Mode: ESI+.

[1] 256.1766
89.060,999 C4H9O2+
167.086,960
133.086,642 C6H13O3+
239.149,602 C10H23O6+
168.089,137
95.049,111 C6H7O+
95.086,91 C7H11+
99.044,82 C5H7O2+
239.128,74
151.097,72 C6H15O4+
180.066,70
239.091,70
70.065,67
114.128,67
109.065,65 C7H9O+
111.081,63 C7H11O+
100.076,60
123.081,60 C8H11O+
Result: Likely pentaethylene glycol, OCCOCCOCCOCCOCCO or a close isomer (C10H22O6, [M+NH4]+). RT 76 s.
Possible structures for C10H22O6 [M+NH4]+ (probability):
41% pentaethylene glycol, OCCOCCOCCOCCOCCO
59% not listed

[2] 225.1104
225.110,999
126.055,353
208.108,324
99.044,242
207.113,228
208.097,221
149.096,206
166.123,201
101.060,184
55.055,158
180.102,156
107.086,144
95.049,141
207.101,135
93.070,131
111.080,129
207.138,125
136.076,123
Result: Mass differences fit H2O to 207.101. Fragments with one fitting formula: 149.096 C10H13O+, 111.080 C7H11O+, 107.086 C8H11+, 101.060 C5H9O2+, 99.044 C5H7O2+, 95.049 C6H7O+, 93.070 C7H9+, 55.055 C4H7+. RT 77 s.

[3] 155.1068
97.065,999 C6H9O+
155.107,543 C9H15O2+ precursor
113.964,387
95.049,365 C6H7O+
67.055,364 C5H7+
95.086,359 C7H11+
99.044,322 C5H7O2+
111.081,246 C7H11O+
93.070,238 C7H9+
109.065,206 C7H9O+
139.076,198 C8H11O2+
72.937,189
137.060,170
127.076,165 C7H11O2+
69.070,162 C5H9+
81.070,150 C6H9+
57.034,149 C3H5O+
109.101,136 C8H13+
Result: Likely formula C9H14O2 ([M+H]+, ion C9H15O2+). RT 77 s.

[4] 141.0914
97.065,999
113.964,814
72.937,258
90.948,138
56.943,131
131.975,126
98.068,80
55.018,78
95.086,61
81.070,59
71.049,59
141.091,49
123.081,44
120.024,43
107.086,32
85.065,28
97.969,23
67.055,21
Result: Ion formula C8H13O2+; adduct and structure open. Some main peaks are unassigned, so the spectrum may be mixed. RT 79 s.

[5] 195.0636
89.060,999 C4H9O2+
195.063,659 C8H12NaO4+ precursor
107.086,227
133.086,225
149.096,197
73.029,177 C3H5O2+
135.081,159
149.962,156
131.951,151
137.060,144 C8H9O2+
150.092,134
177.091,133
136.076,120
178.087,120
172.978,117
83.930,107
109.065,103 C7H9O+
93.070,103 C7H9+
Result: Tentative composition C8H12NaO4+. Another ion of the same compound would help confirm this. RT 79 s.

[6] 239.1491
89.060,999 C4H9O2+
133.086,410 C6H13O3+
163.076,193
105.034,159 C7H5O+
73.029,159 C3H5O2+
140.071,136
195.123,115 C8H19O5+
99.044,107 C5H7O2+
239.149,106 C10H23O6+ precursor
181.086,102
59.050,99 C3H7O+
101.060,94 C5H9O2+
87.044,91 C4H7O2+
223.108,91
193.931,91
55.055,85 C4H7+
221.081,75
222.113,70
Result: Likely formula C10H22O6 ([M+H]+, ion C10H23O6+). RT 79 s.
Possible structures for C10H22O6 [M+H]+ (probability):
43% pentaethylene glycol, OCCOCCOCCOCCOCCO
57% not listed

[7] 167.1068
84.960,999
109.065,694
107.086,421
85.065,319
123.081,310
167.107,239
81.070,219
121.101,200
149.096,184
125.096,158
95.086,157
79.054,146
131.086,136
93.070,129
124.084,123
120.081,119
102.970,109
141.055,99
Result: Mass differences fit H2O to 149.096, C2H2O to 125.096, CH2O2 to 121.101, C2H4O2 to 107.086. Fragments with one fitting formula: 149.096 C10H13O+, 125.096 C8H13O+, 123.081 C8H11O+, 121.101 C9H13+, 120.081 C8H10N+, 109.065 C7H9O+, 107.086 C8H11+, 95.086 C7H11+, 93.070 C7H9+, 85.065 C5H9O+, 81.070 C6H9+, 79.054 C6H7+. RT 81 s.

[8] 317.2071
84.081,999 C5H10N+
87.044,891 C4H7O2+
86.097,674 C5H12N+
128.071,593 C6H10NO2+
130.087,465 C6H12NO2+
144.139,398 C8H18NO+
72.081,366 C4H10N+
70.065,320 C4H8N+
203.103,230 C8H15N2O4+
142.087,230 C7H12NO2+
116.071,210 C5H10NO2+
173.129,196 C8H17N2O2+
199.181,183 C11H23N2O+
175.097,157 C8H15O4+
265.253,151
95.049,137 C6H7O+
201.124,136 C9H17N2O3+
55.055,134 C4H7+
Result: Likely formula C15H28N2O5 ([M+H]+, ion C15H29N2O5+). RT 82 s.

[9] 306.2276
153.091,999 C9H13O2+
95.049,799 C6H7O+
211.144,594
225.149,494 C13H21O3+
183.150,382
149.096,379 C10H13O+
99.044,272 C5H7O2+
207.139,253 C13H19O2+
109.065,205 C7H9O+
107.086,175 C8H11+
217.086,167
167.107,165 C10H15O2+
83.049,164 C5H7O+
243.160,162 C13H23O4+
123.081,141 C8H11O+
109.101,130 C8H13+
111.081,124 C7H11O+
97.065,114 C6H9O+
Result: Tentative composition C15H32NO5+. RT 83 s.

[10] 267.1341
267.134,999 C13H19N2O4+ precursor
245.011,908
96.044,900 C5H6NO+
88.039,231 C3H6NO2+
113.964,173
227.000,169
90.055,169 C3H8NO2+
74.060,142 C3H8NO+
101.060,140 C5H9O2+
89.060,128 C4H9O2+
70.066,126 C4H8N+
133.086,118 C6H13O3+
99.044,111 C5H7O2+
55.055,109 C4H7+
246.014,106
250.107,103 C13H16NO4+
156.102,102 C8H14NO2+
207.100,102
Result: Likely formula C13H18N2O4 ([M+H]+, ion C13H19N2O4+). A better scan would help confirm this. RT 84 s.

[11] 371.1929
371.193,999 C16H27N4O6+ precursor
89.060,146 C4H9O2+
133.086,123 C6H13O3+
143.071,80 C7H11O3+
70.065,66 C4H8N+
85.029,57 C4H5O2+
101.060,56 C5H9O2+
283.140,53 C12H19N4O4+
282.982,49
180.114,38
107.112,37
84.045,36 C4H6NO+
168.921,36
186.822,36
97.993,36
281.335,35
108.145,34
66.980,32
Result: Tentative composition C16H27N4O6+. A better scan would help confirm this. RT 84 s.

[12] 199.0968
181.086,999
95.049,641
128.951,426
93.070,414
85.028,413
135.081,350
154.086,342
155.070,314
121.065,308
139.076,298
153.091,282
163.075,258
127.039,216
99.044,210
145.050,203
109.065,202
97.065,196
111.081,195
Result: Mass differences fit H2O to 181.086, CH2O2 to 153.091, C2H4O2 to 139.076, CH2O2 + H2O to 135.081. Fragments with one fitting formula: 155.070 C8H11O3+, 154.086 C8H12NO2+, 145.050 C6H9O4+, 139.076 C8H11O2+, 135.081 C9H11O+, 127.039 C6H7O3+, 121.065 C8H9O+, 111.081 C7H11O+, 109.065 C7H9O+, 99.044 C5H7O2+, 97.065 C6H9O+, 95.049 C6H7O+, 93.070 C7H9+, 85.028 C4H5O2+. RT 84 s.

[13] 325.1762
325.176,999 C16H25N2O5+ precursor
225.123,576 C11H17N2O3+
125.071,315 C6H9N2O+
101.060,197 C5H9O2+
70.065,151 C4H8N+
131.082,114 C5H11N2O2+
156.077,113
120.081,107 C8H10N+
226.127,98
55.055,94 C4H7+
89.060,92 C4H9O2+
133.086,87 C6H13O3+
110.072,82
91.889,77
111.080,75 C7H11O+
144.054,67
320.215,66
166.086,65 C9H12NO2+
Result: Likely formula C16H24N2O5 ([M+H]+, ion C16H25N2O5+). A better scan would help confirm this. RT 85 s.

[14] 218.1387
167.107,999
183.102,810 C10H15O3+
85.065,781 C5H9O+
165.091,552 C10H13O2+
87.044,507 C4H7O2+
123.081,404 C8H11O+
61.040,370
137.060,338 C8H9O2+
99.044,287 C5H7O2+
125.060,249 C7H9O2+
137.096,246 C9H13O+
109.065,241 C7H9O+
126.092,231
95.049,230 C6H7O+
172.952,226
81.070,225 C6H9+
95.086,211 C7H11+
111.080,201 C7H11O+
Result: Ion formula C10H20NO4+; adduct and structure open. RT 85 s.

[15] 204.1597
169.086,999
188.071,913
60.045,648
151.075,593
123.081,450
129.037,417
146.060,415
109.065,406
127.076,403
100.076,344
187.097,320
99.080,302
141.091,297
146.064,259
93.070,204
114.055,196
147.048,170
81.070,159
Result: Ion formula C10H22NO3+; adduct and structure open. A better scan would help confirm this. Some main peaks are unassigned, so the spectrum may be mixed. RT 86 s.

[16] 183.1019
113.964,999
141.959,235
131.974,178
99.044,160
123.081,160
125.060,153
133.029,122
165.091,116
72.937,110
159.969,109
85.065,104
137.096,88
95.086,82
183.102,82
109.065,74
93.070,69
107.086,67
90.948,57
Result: Likely formula C10H14O3 ([M+H]+, ion C10H15O3+). Some main peaks are unassigned, so the spectrum may be mixed. RT 87 s.

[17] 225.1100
225.110,999 C10H18NaO4+ precursor
95.049,128 C6H7O+
124.076,98
149.096,93 C10H13O+
140.107,76
207.100,76 C10H16NaO3+
126.055,72
109.065,71 C7H9O+
123.081,71 C8H11O+
99.044,68 C5H7O2+
101.060,67 C5H9O2+
83.049,53 C5H7O+
105.070,47 C8H9+
121.101,46 C9H13+
207.138,46
107.086,45 C8H11+
127.075,42 C7H11O2+
163.075,41
Result: Likely formula C10H18O4 ([M+Na]+, ion C10H18NaO4+). A better scan would help confirm this. RT 88 s.

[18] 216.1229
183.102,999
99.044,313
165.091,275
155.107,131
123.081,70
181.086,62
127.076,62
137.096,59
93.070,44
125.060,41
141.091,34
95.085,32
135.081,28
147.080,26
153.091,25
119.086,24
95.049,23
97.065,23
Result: Ion formula C10H18NO4+; adduct and structure open. RT 90 s.

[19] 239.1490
89.060,999 C4H9O2+
133.086,334 C6H13O3+
163.075,262
105.034,221 C7H5O+
99.044,221 C5H7O2+
195.123,213 C8H19O5+
108.044,173
126.055,132
73.029,129 C3H5O2+
188.925,121
97.065,120 C6H9O+
59.050,107 C3H7O+
222.076,107
239.149,101 C10H23O6+ precursor
101.060,101 C5H9O2+
194.081,100
222.113,89
95.049,88 C6H7O+
Result: Tentative composition C10H23O6+. RT 90 s.
Possible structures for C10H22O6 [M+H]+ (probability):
43% pentaethylene glycol, OCCOCCOCCOCCOCCO
3% COCC(O)COCCOCCOCCO
3% 4-[2-[2-(2-hydroxyethoxy)ethoxy]ethoxy]butane-1,3-diol, OCCOCCOCCOCC(O)CCO
51% not listed

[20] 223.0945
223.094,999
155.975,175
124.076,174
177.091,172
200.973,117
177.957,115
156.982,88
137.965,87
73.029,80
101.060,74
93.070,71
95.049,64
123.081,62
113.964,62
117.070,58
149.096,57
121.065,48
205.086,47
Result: Tentative composition C10H16NaO4+. A better scan would help confirm this. RT 91 s.

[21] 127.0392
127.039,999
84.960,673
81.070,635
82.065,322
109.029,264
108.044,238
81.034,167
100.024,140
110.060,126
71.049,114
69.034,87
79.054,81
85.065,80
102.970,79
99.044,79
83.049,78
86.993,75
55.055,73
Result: Tentative composition C6H7O3+. A better scan would help confirm this. Some main peaks are unassigned, so the spectrum may be mixed. RT 96 s.

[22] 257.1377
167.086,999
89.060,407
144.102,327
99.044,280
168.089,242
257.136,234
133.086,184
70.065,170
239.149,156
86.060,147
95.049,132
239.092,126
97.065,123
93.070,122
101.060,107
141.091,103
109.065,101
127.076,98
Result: Fragments with one fitting formula: 141.091 C8H13O2+, 133.086 C6H13O3+, 127.076 C7H11O2+, 109.065 C7H9O+, 101.060 C5H9O2+, 99.044 C5H7O2+, 97.065 C6H9O+, 95.049 C6H7O+, 93.070 C7H9+, 89.060 C4H9O2+, 86.060 C4H8NO+, 70.065 C4H8N+. Possible markers: 133.086 (polyethylene glycol unit), 89.060 (polyethylene glycol unit), 70.065 (proline immonium). RT 97 s.

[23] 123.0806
123.081,999 C8H11O+ precursor
95.086,575 C7H11+
79.054,346 C6H7+
67.055,296 C5H7+
81.070,291 C6H9+
96.044,176
95.049,172 C6H7O+
112.039,148
105.070,115 C8H9+
93.070,106 C7H9+
100.024,106
79.018,83 C5H3O+
97.065,75 C6H9O+
70.013,73
69.034,67 C4H5O+
80.050,61
55.055,59 C4H7+
56.965,44
Result: Likely formula C8H10O ([M+H]+, ion C8H11O+). RT 98 s.

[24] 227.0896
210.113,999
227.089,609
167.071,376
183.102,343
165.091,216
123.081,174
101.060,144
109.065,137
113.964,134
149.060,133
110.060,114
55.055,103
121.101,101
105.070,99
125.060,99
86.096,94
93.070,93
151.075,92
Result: Ion formula C9H16NaO5+; adduct and structure open. Another ion of the same compound would help confirm this. RT 99 s.

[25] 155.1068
113.964,999
97.065,920 C6H9O+
99.044,743 C5H7O2+
95.086,532 C7H11+
155.107,517 C9H15O2+ precursor
140.034,473
81.070,450 C6H9+
109.065,440 C7H9O+
93.070,413 C7H9+
72.937,412
95.049,395 C6H7O+
67.055,335 C5H7+
111.044,323 C6H7O2+
109.101,309 C8H13+
71.049,297 C4H7O+
111.081,293 C7H11O+
137.060,286
139.076,235 C8H11O2+
Result: Likely formula C9H14O2 ([M+H]+, ion C9H15O2+). RT 99 s.

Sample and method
Species: Homo sapiens
Acquired on: Q Exactive
Study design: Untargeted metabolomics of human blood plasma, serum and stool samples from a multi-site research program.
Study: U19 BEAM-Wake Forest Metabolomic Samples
